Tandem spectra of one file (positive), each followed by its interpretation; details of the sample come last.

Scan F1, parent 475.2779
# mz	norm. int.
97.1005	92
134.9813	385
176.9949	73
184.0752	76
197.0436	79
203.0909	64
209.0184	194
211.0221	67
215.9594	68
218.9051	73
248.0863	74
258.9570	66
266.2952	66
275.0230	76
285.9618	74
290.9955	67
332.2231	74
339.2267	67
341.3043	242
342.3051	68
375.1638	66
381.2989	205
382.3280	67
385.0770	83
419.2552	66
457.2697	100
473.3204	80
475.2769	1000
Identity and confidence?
Likely formula C22H45O7P ([M+Na]+, ion C22H45NaO7P+). Eluted at 460 s.

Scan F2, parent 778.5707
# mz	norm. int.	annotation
119.0872	112
123.0822	104
135.1207	74
146.9814	558
164.0058	98
184.0732	1000
185.0758	134
203.0430	77
339.2866	150	C21H39O3+
340.2908	95
385.2721	92
387.2889	304	C25H39O3+
388.2906	123
389.3088	182
390.3047	102
392.2913	82
478.3238	80	C24H49NO6P+
479.3295	148	C28H48O4P+
504.3453	282	C26H51NO6P+
505.3472	118
577.5157	372	C37H69O4+
597.4839	75
599.5004	445	C39H67O4+
600.5142	129
603.5429	97	C36H76O4P+
637.5515	102
721.4757	105
723.4882	202
What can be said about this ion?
Tentative composition C45H81NO7P+. Class: Glycerophospholipids. Eluted at 466 s.

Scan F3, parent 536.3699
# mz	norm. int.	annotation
98.9869	115
103.0698	130
104.0996	108
107.0849	160	C8H11+
109.1021	116	C8H13+
123.1174	113	C9H15+
137.1323	110	C10H17+
140.0692	115	C7H10NO2+
174.1450	110
184.0731	277
195.1786	118
198.0530	123
229.1753	111
235.0322	108
265.2132	113	C17H29O2+
311.1597	110	C13H28O6P+
321.3136	196	C22H41O+
343.1926	143
348.2040	121
364.3617	175
365.3605	245
377.3315	118
395.3502	1000	C25H47O3+
396.3543	393
397.3603	132
478.3199	110
505.3416	159
536.3629	160
What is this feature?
Tentative composition C27H55NO7P+. Class: Glycerophospholipids. Eluted at 470 s.

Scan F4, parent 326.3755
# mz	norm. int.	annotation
116.9676	37
149.0155	49
170.0225	50
177.0874	46
181.1014	49
181.1603	53
184.2096	37
186.2211	522	C12H28N+
187.2228	149
190.8732	53
193.0848	42
199.8585	39
219.1672	65
227.0977	67
230.8679	69
235.8966	40
244.8878	59
253.1844	46
257.1630	50
260.9317	38
265.2520	48
279.1726	43
281.9995	36
282.2866	48
304.2975	39
307.1126	41
310.1997	52
326.3769	1000	precursor
Annotation?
Tentatively Didecyl-dimethylammonium, CCCCCCCCCC[N+](C)(C)CCCCCCCCCC or a related isomer (C22H48N, [M]+). Class: Organonitrogen compounds. A better scan would help confirm this. Eluted at 471 s.
Possible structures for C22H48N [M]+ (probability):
0.54 Didecyl-dimethylammonium, CCCCCCCCCC[N+](C)(C)CCCCCCCCCC
0.46 something else

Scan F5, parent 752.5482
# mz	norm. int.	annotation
91.0517	68
95.0825	43
105.0689	88	C8H9+
107.0830	44
119.0849	135	C9H11+
129.0523	45	C4H10NaO3+
133.0999	79	C10H13+
135.1132	71
147.1167	65	C11H15+
175.1435	45
184.0711	108
203.1779	198
269.2244	52
287.2332	46	C18H32NaO+
294.3116	124
295.3136	62
307.2938	145	C19H40NaO+
308.2964	57
330.2765	59
361.2689	1000	C21H38NaO3+
362.2719	304
363.2761	52
389.2988	105
390.3013	50
392.2870	252
573.4758	46
611.5302	114
612.5374	47	C40H70NO3+
Best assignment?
Tentative composition C41H80NNaO7P+. This ion alone may not settle the call. Eluted at 478 s.

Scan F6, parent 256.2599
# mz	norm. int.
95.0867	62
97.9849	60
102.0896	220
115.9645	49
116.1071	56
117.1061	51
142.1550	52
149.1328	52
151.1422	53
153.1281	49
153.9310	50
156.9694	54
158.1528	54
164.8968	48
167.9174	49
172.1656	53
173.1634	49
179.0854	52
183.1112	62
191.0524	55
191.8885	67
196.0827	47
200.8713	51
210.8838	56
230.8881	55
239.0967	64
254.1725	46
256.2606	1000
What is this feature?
No annotation. Eluted at 479 s.

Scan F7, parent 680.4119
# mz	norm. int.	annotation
97.0986	41
109.1009	57	C8H13+
123.1108	39
124.9984	43	C2H6O4P+
130.0792	39
137.0648	48
155.0079	53
155.1071	99	C9H15O2+
174.1214	41
184.0730	1000
185.0735	129
229.1407	72
242.1377	104	C12H20NO4+
243.1365	50
298.1596	54	C22H20N+
341.3067	90
355.3133	43
377.1688	39
452.2198	41
470.7340	40
475.1865	46
478.3330	67	C24H48NO8+
486.0633	38
495.4022	561	C30H55O5+
496.4079	249
497.4052	59
622.0189	59
678.4695	120
What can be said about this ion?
A weak lead: PS 27:1;O, C33H62NO11P, [M+H]+. Eluted at 490 s.

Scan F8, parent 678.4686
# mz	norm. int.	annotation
97.1006	40
117.1225	51
125.0039	38
126.0528	68
144.9957	46
155.1100	80
184.0728	1000
185.0755	130
206.1393	42	C9H20NO4+
210.0475	37
239.2378	42	C16H31O+
251.1234	40
252.2682	58	C17H34N+
257.2492	39
264.2724	52
285.2367	65
305.1408	40
311.2931	36
313.2698	101
342.3058	55
344.1914	40
399.1525	38
461.2173	38
495.4042	159	C30H55O5+
495.5358	42
496.4060	54
504.3390	38
678.4661	70	precursor
Identity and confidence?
Probably PC 27:1;O, C35H68NO9P, as [M+H]+. Eluted at 492 s.

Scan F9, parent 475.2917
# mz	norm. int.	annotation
184.0697	62
210.9657	32
251.0444	712	C12H12O4P+
252.0478	112
269.0478	34
307.1064	1000	C16H20O4P+
308.1094	175
309.1130	37
363.1678	565	C20H28O4P+
364.1711	204
419.2284	112
420.2336	32
Identity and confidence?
Likely formula C28H43O4P ([M+H]+, ion C28H44O4P+). A better scan would help confirm this. Eluted at 493 s.
Possible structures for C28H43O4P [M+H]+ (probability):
0.30 bis(2,4-ditert-butylphenyl) hydrogen phosphate, CC(C)(C)c1ccc(OP(=O)(O)Oc2ccc(C(C)(C)C)cc2C(C)(C)C)c(C(C)(C)C)c1
0.06 bis(2,6-ditert-butylphenyl) hydrogen phosphate, CC(C)(C)c1cccc(C(C)(C)C)c1OP(=O)(O)Oc1c(C(C)(C)C)cccc1C(C)(C)C
0.03 CC(C)(C)CC(C)(C)c1ccc(OP(=O)(O)Oc2ccc(C(C)(C)CC(C)(C)C)cc2)cc1
0.03 bis(3,5-ditert-butylphenyl) hydrogen phosphate, CC(C)(C)c1cc(OP(=O)(O)Oc2cc(C(C)(C)C)cc(C(C)(C)C)c2)cc(C(C)(C)C)c1
0.58 something else

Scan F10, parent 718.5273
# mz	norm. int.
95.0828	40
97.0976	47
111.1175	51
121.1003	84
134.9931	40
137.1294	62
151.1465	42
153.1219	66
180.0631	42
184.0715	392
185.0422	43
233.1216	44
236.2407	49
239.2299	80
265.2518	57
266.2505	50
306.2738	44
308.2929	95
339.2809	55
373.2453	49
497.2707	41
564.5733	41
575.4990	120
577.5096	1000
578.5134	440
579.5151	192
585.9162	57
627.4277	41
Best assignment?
Losses from the precursor: C2H8NO4P to 577.5096. Fragments with one fitting formula: 111.1175 C8H15+. Eluted at 496 s.

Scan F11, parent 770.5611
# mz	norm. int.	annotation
95.0829	38
98.9811	31
107.0820	50
109.0989	30
119.0836	51
123.1161	32
124.9956	31
146.9839	42	C4H4O4P+
147.1128	42
164.0060	37
184.0710	1000
185.0749	74
185.1269	42
195.0001	90
267.2582	36
269.2256	33
337.2702	42	C21H37O3+
339.2859	31
341.3018	88	C21H41O3+
342.3019	58	C20H40NO3+
361.2709	34
577.5228	31
627.5273	205
628.5269	141	C40H70NO4+
629.5410	334
630.5421	147
631.5460	39
723.4692	30
Identity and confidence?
Tentative composition C43H81NO8P+. A better scan would help confirm this. Eluted at 497 s.

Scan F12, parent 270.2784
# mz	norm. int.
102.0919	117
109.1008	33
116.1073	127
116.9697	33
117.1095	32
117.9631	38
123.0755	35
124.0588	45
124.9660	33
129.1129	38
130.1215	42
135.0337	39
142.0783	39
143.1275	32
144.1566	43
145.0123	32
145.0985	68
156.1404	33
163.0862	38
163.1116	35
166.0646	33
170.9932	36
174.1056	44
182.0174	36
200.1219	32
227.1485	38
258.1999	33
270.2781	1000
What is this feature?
Tentative composition C17H36NO+. Eluted at 506 s.

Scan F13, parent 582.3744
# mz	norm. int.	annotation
97.0653	41	C6H9O+
98.9822	99
106.0468	82
123.1157	50	C9H15+
137.1299	43
155.0105	180	C3H8O5P+
155.1806	44
156.0146	63
173.0212	134	C3H10O6P+
174.0321	48
184.0746	55
221.0674	41
227.1994	41	C14H27O2+
239.0500	45
241.0690	73	C11H13O6+
260.0515	69	C6H15NO8P+
267.0452	42
282.2831	41
323.3283	64	C22H43O+
397.3671	1000	C25H49O3+
397.4444	52
398.3695	225
399.3691	50
410.3632	152	C25H48NO3+
411.3605	69
477.3353	103	C25H50O6P+
478.3250	44	C24H49NO6P+
579.3490	51
Annotation?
A weak lead: LPS 22:0, C28H56NO9P, [M+H]+. Eluted at 508 s.

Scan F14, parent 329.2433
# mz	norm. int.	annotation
105.0676	797
107.0829	408
117.0688	433	C9H9+
119.0836	725
121.1015	300	C9H13+
129.0705	353	C10H9+
131.0829	572
132.0873	401
133.0985	790
135.1128	360
141.0688	430
144.0897	297
145.0993	836
147.1143	908
149.1276	331
157.1006	309	C12H13+
159.1131	540
161.1298	439
169.0988	279
171.1155	390	C13H15+
173.1327	678	C13H17+
175.1458	340
185.1295	390
187.1107	325
199.1436	356
209.1289	446
233.1524	268
329.2421	1000	precursor
What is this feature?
Tentative composition C20H34NaO2+. The call may need more than this one scan. Eluted at 512 s.

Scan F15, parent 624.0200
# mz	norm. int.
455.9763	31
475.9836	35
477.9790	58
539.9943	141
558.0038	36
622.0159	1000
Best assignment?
Reads as inorganic or metal-containing ion. Eluted at 523 s.

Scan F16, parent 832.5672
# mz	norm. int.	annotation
97.0976	30
98.9851	31
104.1113	33
113.0928	36
116.9234	32
124.9982	82	C2H6O4P+
146.9808	59
163.1176	31
184.0714	1000
185.0770	98
187.0867	31
341.3032	79	C21H41O3+
416.0893	33
577.4987	34
603.5200	57
627.5244	68
649.5077	112
650.5063	81
773.4871	77
774.4978	40
817.4092	32
828.5001	32
832.5710	184	precursor
Annotation?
Likely formula C44H82NO11P ([M+H]+, ion C44H83NO11P+). Eluted at 525 s.
Possible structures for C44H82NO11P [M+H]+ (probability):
0.30 p-isopgf2-pc, CCCCCCCCCCCCCCCC(=O)OCC(COP(=O)([O-])OCC[N+](C)(C)C)OC(=O)CCCC=CCC1C(O)CC(O)C1C=CC(O)CCCCC
0.04 CCCCCCCCCCCCCCCCOCC(COP(=O)([O-])OCC[N+](C)(C)C)OC(=O)CCCC=CCC1C2CC(OO2)C1C=CC(CCCCC)OO
0.04 CCC=CCC(O)C=CC1OC(O)CC(O)C1CC=CCCCC(=O)OC(COCCCCCCCCCCCCCCCC)COP(=O)([O-])OCC[N+](C)(C)C
0.62 something else

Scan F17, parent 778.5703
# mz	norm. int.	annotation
135.1168	117	C10H15+
146.9805	588
155.0074	77
184.0728	1000
185.0747	126
239.2358	87	C16H31O+
264.2662	112	C18H34N+
307.3022	144
361.2750	143
385.2732	228
386.2693	77	C24H36NO3+
387.2889	473	C25H39O3+
388.2905	230
389.3024	239	C25H41O3+
392.2952	111	C27H38NO+
393.2970	77	C24H41O4+
441.2314	77
478.3261	95	C24H49NO6P+
506.3597	119	C26H53NO6P+
575.5026	77	C37H67O4+
577.5146	200	C37H69O4+
597.4822	166
599.5010	385	C39H67O4+
637.5344	95
637.5648	106	C40H78O3P+
721.4749	142
723.4899	619
732.4946	83
Identity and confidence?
Tentative composition C45H81NO7P+. Class: Glycerophospholipids. A better scan would help confirm this. Eluted at 529 s.

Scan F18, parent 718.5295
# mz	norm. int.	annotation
104.1085	46
109.1001	72	C8H13+
123.1180	50
143.1449	60
149.1342	56
184.0704	733
239.2333	92
240.2393	61
265.2441	68
269.0893	61
282.2760	72	C18H36NO+
308.2875	87
309.2958	70
315.1591	45	C19H23O4+
328.2715	47
339.2839	65
427.7551	49
437.7659	52
443.9427	54
478.3185	74
575.4333	54
575.4962	95
577.5094	1000
577.7220	59
578.5148	385
579.5155	65
580.5203	57
716.4692	56
Best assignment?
Composition C39H77NO8P+; not identified further. Class: Glycerophospholipids. A better scan would help confirm this. Eluted at 529 s.

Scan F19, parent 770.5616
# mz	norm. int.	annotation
107.0825	34
133.0994	34
137.1307	40	C10H17+
146.9790	45
163.1441	31
184.0711	1000
185.0753	52
186.0748	34
195.0022	71
203.1809	37
263.2268	33
267.2638	45
337.2734	60	C21H37O3+
341.2993	148
342.3036	34
577.5070	30
627.5253	275
628.5285	114
629.5419	326
630.5455	134
631.5363	72
What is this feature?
Tentative composition C43H81NO8P+. A better scan would help confirm this. Eluted at 530 s.

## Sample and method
Species: Homo sapiens
Instrument: maXis
Preparation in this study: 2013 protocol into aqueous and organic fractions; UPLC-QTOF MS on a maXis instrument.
This injection: material: gastrointestinal mucosal biopsy or stool; method: organic extract, maXis
Project: Human dataset
Keywords: Human, Gastrointestinal tract
Repository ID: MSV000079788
